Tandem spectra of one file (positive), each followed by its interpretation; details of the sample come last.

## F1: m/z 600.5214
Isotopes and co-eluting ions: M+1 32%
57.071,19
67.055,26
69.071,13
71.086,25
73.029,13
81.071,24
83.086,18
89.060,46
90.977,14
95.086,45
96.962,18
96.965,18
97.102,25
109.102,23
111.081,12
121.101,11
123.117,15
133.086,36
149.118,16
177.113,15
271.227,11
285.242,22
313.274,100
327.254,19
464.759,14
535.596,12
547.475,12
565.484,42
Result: Tentative composition C35H70NO6+. Observed at 33.0 min. Collision energy 27.5.
Peak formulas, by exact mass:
57.071 C4H9+
67.055 C5H7+
69.071 C5H9+
71.086 C5H11+
73.029 C3H5O2+
81.071 C6H9+
83.086 C6H11+
95.086 C7H11+
97.102 C7H13+
109.102 C8H13+
111.081 C7H11O+
121.101 C9H13+
123.117 C9H15+
149.118 C7H17O3+
313.274 C19H37O3+
327.254 C19H35O4+
547.475 C35H63O4+ (2 H2O + NH3 lost)
565.484 C35H65O5+ (H2O + NH3 lost)

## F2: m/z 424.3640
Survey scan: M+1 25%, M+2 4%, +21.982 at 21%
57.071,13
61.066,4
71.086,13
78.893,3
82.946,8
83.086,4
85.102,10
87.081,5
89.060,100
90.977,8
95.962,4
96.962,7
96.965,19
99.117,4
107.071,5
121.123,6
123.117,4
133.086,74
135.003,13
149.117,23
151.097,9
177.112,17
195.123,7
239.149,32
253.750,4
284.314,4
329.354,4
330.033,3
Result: Likely Laureth-5, CCCCCCCCCCCCOCCOCCOCCOCCOCCO or a close isomer (C22H46O6, [M+NH4]+). Class: Organooxygen compounds. Estimated probability 0.87. Observed at 26.3 min. Collision energy 27.5.
Structure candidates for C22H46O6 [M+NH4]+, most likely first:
Laureth-5, CCCCCCCCCCCCOCCOCCOCCOCCOCCO 0.28
CCCCCCCCCCC(C)OCCOCCOCCOCCOCCO 0.11
not listed 0.61
Peak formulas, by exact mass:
57.071 C4H9+
71.086 C5H11+
85.102 C6H13+
87.081 C5H11O+
107.071 C4H11O3+
149.117 C7H17O3+
151.097 C6H15O4+
195.123 C8H19O5+
239.149 C10H23O6+ (C12H27N lost)

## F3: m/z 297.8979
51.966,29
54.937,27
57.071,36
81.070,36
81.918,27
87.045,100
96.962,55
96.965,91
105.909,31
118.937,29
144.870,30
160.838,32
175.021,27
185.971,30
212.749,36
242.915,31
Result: Reads as inorganic or metal-containing ion. Estimated probability 0.65. The spectrum may be mixed. Observed at 33.5 min. Collision energy 27.5.

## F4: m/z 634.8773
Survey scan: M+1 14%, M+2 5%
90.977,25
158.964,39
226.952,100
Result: Reads as inorganic or metal-containing ion. Estimated probability 0.80. Observed at 26.4 min. Collision energy 27.5.

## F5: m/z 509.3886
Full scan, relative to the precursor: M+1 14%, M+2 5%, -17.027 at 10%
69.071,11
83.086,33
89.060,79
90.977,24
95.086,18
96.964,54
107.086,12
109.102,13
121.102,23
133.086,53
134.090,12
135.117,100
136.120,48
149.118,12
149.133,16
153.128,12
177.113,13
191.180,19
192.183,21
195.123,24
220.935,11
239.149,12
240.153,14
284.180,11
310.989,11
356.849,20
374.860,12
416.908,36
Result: Likely formula C26H50O8 ([M+NH4]+, ion C26H54NO8+). What was isolated is the M+1 isotope of that ion. Estimated probability 0.72. Observed at 34.6 min. Collision energy 27.5.

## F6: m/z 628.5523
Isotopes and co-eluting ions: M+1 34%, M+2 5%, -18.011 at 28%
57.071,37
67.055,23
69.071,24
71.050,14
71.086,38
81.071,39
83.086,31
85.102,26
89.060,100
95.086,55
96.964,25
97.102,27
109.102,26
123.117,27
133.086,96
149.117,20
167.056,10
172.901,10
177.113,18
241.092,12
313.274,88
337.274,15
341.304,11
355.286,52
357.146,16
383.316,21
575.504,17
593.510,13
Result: Tentative composition C37H74NO6+. Observed at 27.2 min. Collision energy 27.5.
Peak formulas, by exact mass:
57.071 C4H9+
67.055 C5H7+
69.071 C5H9+
71.050 C4H7O+
71.086 C5H11+
81.071 C6H9+
83.086 C6H11+
85.102 C6H13+
95.086 C7H11+
97.102 C7H13+
109.102 C8H13+
123.117 C9H15+
149.117 C7H17O3+
167.056 C5H11O6+
313.274 C19H37O3+
355.286 C21H39O4+
383.316 C23H43O4+

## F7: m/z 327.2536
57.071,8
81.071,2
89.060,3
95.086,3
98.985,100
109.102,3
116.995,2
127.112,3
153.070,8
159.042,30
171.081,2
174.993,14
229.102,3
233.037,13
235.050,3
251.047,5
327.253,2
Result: The ion is C19H35O4+. May be an in-source fragment. Much of the strong signal is not assigned to this ion. The spectrum may be mixed. Observed at 30.1 min. Collision energy 27.5.

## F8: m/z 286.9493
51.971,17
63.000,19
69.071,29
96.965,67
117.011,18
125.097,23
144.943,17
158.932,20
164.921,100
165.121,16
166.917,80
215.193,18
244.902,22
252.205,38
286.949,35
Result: Reads as inorganic or metal-containing ion. This scan alone may not settle the call. Estimated probability 0.78. The spectrum may be mixed. Observed at 33.2 min. Collision energy 27.5.

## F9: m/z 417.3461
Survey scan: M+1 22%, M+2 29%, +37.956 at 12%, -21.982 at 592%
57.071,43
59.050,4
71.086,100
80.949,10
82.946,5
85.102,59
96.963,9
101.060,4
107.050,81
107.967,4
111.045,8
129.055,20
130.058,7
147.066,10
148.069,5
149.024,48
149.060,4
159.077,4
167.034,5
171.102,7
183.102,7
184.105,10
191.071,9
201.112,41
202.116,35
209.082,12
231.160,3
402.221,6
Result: Tentative composition C24H46N2NaO2+. Another ion of the same compound would help confirm this. Estimated probability 0.76. Observed at 29.4 min. Collision energy 27.5.
Peak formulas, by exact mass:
57.071 C4H9+
71.086 C5H11+
85.102 C6H13+
101.060 C5H9O2+
107.050 C7H7O+
111.045 C6H7O2+
149.060 C9H9O2+

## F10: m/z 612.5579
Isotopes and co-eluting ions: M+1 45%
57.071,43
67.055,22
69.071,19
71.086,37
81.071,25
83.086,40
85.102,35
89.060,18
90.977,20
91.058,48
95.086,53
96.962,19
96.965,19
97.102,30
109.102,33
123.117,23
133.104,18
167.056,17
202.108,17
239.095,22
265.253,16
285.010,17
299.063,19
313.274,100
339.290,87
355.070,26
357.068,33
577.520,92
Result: Tentative composition C37H74NO5+. Class: Glycerolipids. Estimated probability 0.88. Observed at 26.9 min. Collision energy 27.5.
Peak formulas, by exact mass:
57.071 C4H9+
67.055 C5H7+
69.071 C5H9+
71.086 C5H11+
81.071 C6H9+
83.086 C6H11+
85.102 C6H13+
95.086 C7H11+
97.102 C7H13+
109.102 C8H13+
123.117 C9H15+
202.108 C9H16NO4+
313.274 C19H37O3+
339.290 C21H39O3+
577.520 C37H69O4+ (H2O + NH3 lost)

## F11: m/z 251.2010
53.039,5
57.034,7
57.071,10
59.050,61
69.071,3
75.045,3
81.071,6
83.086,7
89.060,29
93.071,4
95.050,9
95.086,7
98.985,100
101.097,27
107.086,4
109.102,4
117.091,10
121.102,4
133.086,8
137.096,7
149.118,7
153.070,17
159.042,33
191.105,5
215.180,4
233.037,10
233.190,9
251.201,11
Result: Likely formula C16H26O2 ([M+H]+, ion C16H27O2+). The spectrum may be mixed. Observed at 26.8 min. Collision energy 27.5.

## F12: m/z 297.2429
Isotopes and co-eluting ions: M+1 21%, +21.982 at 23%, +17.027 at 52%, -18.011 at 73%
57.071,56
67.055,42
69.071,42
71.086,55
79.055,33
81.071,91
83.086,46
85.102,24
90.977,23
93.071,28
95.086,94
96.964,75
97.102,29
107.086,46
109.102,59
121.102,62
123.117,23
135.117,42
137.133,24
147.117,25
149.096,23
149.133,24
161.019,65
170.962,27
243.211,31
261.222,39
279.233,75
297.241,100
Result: Mass differences fit H2O to 279.233, 2 H2O to 261.222, 3 H2O to 243.211. Small ions: 149.133 C11H17+, 137.133 C10H17+, 135.117 C10H15+, 123.117 C9H15+, 121.102 C9H13+, 109.102 C8H13+, 107.086 C8H11+, 97.102 C7H13+, 95.086 C7H11+, 93.071 C7H9+, 85.102 C6H13+, 83.086 C6H11+, 81.071 C6H9+, 79.055 C6H7+, 71.086 C5H11+, 69.071 C5H9+, 67.055 C5H7+. Observed at 30.9 min. Collision energy 27.5.

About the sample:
Species: Homo sapiens
Acquired on: Thermo Q Exactive Orbitrap
Run details: material: adipose tissue; clinical group: healthy; extract: acetonitrile phase (polar lipids); extraction phase: ACN; chromatography: Reversed phase; Thermo Accucore C18 (150 x 2.1mm,2.6um); sample source: Abdominal WAT
Project: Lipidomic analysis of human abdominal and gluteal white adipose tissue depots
